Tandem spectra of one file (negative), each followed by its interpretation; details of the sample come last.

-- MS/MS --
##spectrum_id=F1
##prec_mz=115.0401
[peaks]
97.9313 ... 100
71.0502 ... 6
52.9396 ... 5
C5H7O3-; most likely C5H8O3 as [M-H]-. No structure assigned. The spectrum may be mixed. Retention time: 9.3 min. Collision energy 40.

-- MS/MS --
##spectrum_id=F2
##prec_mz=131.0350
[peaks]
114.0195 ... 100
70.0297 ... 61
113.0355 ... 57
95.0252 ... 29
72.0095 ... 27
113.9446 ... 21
The ion is C5H7O4-. Much of the strong signal is not assigned to this ion. The spectrum may be mixed. Retention time: 9.3 min. Collision energy 40.

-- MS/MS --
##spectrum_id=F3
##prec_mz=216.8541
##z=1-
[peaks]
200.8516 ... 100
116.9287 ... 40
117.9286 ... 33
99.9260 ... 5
Reads as inorganic or metal-containing ion. Retention time: 9.3 min. Collision energy 40.

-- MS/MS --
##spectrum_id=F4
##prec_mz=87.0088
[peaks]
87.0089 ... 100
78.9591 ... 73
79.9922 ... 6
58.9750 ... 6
Best ion formula, uncertain: C3H3O3-. The spectrum may be mixed. Retention time: 9.3 min. Collision energy 40.

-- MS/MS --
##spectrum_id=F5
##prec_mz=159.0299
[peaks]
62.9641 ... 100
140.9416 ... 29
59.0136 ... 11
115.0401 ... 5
Best ion formula, uncertain: C6H7O5-. A better scan would help confirm this. Much of the strong signal is not assigned to this ion. The spectrum may be mixed. Retention time: 9.3 min. Collision energy 40.

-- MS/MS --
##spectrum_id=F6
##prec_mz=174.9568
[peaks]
156.9461 ... 100 [CH3O5P2- (loss of H2O)]
78.9590 ... 44 [O3P- metaphosphate]
174.9568 ... 25 [CH5O6P2- (precursor)]
89.0357 ... 4
[M-H]- of CH6O6P2, probably Medronic acid, O=P(O)(O)CP(=O)(O)O. Likely class: Organic phosphonic acids and derivatives. Retention time: 9.3 min. Collision energy 40.
Possible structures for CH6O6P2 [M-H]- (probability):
- Medronic acid, O=P(O)(O)CP(=O)(O)O: 0.79
- [hydroxy(hydroxymethyl)phosphoryl]phosphonic acid, O=P(O)(O)P(=O)(O)CO: 0.05
- other: 0.16

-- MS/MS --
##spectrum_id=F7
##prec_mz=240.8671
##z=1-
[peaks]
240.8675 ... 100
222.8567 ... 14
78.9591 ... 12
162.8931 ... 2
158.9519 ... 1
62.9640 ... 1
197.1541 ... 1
Reads as inorganic or metal-containing ion. Retention time: 9.3 min. Collision energy 40.

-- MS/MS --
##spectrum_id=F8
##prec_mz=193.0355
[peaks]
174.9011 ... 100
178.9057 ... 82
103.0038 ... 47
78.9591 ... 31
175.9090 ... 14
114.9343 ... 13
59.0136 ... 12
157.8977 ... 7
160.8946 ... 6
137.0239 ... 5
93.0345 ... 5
Best ion formula, uncertain: C6H9O7-. Much of the strong signal is not assigned to this ion. The spectrum may be mixed. Retention time: 9.3 min. Collision energy 40.

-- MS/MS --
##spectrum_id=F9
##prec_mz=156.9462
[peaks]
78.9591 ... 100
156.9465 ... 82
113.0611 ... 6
Reads as inorganic or metal-containing ion. The spectrum may be mixed. Retention time: 9.3 min. Collision energy 40.

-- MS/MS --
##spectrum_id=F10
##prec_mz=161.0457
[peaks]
161.0458 ... 100 [C6H9O5- (precursor)]
78.9591 ... 88
143.0353 ... 54 [C6H7O4- (loss of H2O)]
62.9641 ... 50
59.0137 ... 50 [C2H3O2- (loss of C4H6O3)]
85.0297 ... 39 [C4H5O2- (loss of C2H4O3)]
71.0503 ... 39 [C4H7O- (loss of C2H2O4)]
117.0556 ... 34 [C5H9O3- (loss of CO2)]
99.0452 ... 33 [C5H7O2- (loss of CH2O3)]
115.0403 ... 28 [C5H7O3- (loss of CH2O2)]
131.0352 ... 28 [C5H7O4- (loss of CH2O)]
71.0139 ... 27 [C3H3O2- (loss of C3H6O3)]
117.0753 ... 21
143.0549 ... 17
73.0295 ... 13 [C3H5O2- (loss of C3H4O3)]
115.9209 ... 9
101.0244 ... 9 [C4H5O3- (loss of C2H4O2)]
89.0244 ... 9 [C3H5O3- (loss of C3H4O2)]
81.0346 ... 8 [C5H5O- (loss of CH4O4)]
97.0293 ... 8 [C5H5O2- (loss of CH2O2 + H2O)]
142.9382 ... 7
57.0344 ... 7 [C3H5O- (loss of C3H4O4)]
83.0139 ... 6 [C4H3O2- (loss of C2H6O3)]
113.0249 ... 6 [C5H5O3- (loss of CH4O2)]
64.9682 ... 6
60.9931 ... 5 [CHO3- (loss of C5H8O2)]
115.0498 ... 4
116.0723 ... 4
87.0088 ... 4 [C3H3O3- (loss of C3H6O2)]
143.8914 ... 4
The ion is C6H9O5-. Retention time: 9.3 min. Collision energy 40.

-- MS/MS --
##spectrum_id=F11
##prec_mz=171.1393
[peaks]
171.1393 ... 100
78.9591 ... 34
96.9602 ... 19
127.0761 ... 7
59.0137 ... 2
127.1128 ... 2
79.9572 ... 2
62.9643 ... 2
Best ion formula, uncertain: C10H19O2-. A better scan would help confirm this. Retention time: 9.3 min. Collision energy 40.

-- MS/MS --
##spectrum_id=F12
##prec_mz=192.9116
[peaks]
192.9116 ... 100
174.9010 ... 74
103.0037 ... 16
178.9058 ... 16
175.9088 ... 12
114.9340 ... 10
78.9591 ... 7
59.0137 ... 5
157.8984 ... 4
Reads as inorganic or metal-containing ion. Retention time: 9.3 min. Collision energy 40.

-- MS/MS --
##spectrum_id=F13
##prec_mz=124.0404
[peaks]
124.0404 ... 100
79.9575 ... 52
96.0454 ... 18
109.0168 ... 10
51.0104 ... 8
C6H6NO2-; most likely C6H7NO2 as [M-H]-. No structure assigned. Retention time: 9.3 min. Collision energy 40.

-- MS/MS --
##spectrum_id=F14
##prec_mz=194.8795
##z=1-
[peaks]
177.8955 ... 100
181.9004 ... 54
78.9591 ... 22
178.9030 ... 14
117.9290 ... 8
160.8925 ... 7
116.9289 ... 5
Reads as inorganic or metal-containing ion. The spectrum may be mixed. Retention time: 9.3 min. Collision energy 40.

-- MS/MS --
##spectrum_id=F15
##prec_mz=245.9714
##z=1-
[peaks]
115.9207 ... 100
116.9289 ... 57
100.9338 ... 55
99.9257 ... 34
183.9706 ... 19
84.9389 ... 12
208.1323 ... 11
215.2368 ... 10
Reads as inorganic or metal-containing ion. Retention time: 9.3 min. Collision energy 40.

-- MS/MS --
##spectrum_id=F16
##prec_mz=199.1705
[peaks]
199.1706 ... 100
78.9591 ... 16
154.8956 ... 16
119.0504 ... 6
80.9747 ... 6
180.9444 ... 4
Best ion formula, uncertain: C12H23O2-. A better scan would help confirm this. The spectrum may be mixed. Retention time: 9.3 min. Collision energy 40.

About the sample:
MS platform: Thermo Q Exactive HF-X Orbitrap
Run details: method: negative ion data-dependent MS/MS; run type: pooled QC; chromatography: HILIC; SeQuant ZIC- pHILIC (150 x 2.1mm,5um); material: Blood (serum)
Study: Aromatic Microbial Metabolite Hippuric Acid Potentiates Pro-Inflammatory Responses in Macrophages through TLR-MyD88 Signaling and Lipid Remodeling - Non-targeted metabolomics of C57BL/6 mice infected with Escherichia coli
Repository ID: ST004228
